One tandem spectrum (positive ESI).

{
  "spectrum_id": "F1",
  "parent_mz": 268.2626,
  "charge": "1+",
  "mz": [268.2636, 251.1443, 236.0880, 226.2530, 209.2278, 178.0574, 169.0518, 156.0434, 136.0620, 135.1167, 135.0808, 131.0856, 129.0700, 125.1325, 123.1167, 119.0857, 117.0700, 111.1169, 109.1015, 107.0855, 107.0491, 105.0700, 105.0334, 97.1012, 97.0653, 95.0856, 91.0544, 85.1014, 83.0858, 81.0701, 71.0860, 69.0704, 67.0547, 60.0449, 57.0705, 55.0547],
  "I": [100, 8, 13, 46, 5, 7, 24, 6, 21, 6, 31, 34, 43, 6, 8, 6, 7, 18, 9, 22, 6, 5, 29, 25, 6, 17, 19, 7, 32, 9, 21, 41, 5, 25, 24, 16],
  "ion": ["C17H34NO+ precursor", "", "", "C15H32N+ (C2H2O lost)", "C15H29+ (C2H5NO lost)", "", "", "", "", "C10H15+", "", "", "", "C9H17+", "C9H15+", "C9H11+", "", "C8H15+", "C8H13+", "C8H11+", "", "C8H9+", "", "C7H13+", "C6H9O+", "C7H11+", "C7H7+", "C6H13+", "C6H11+", "C6H9+", "C5H11+", "C5H9+", "C5H7+", "C2H6NO+", "C4H9+", "C4H7+"]
}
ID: Likely formula C17H33NO ([M+H]+, ion C17H34NO+). Eluted at 4.9 min.
Chance of each structure for C17H33NO [M+H]+: N-[(E)-pentadec-2-enyl]acetamide, CCCCCCCCCCCCC=CCNC(C)=O: 0.28 | other: 0.72

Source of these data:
Acquired on: Q Exactive
Sample: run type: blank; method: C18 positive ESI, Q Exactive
Project: Amerindians UrbanizationGradient
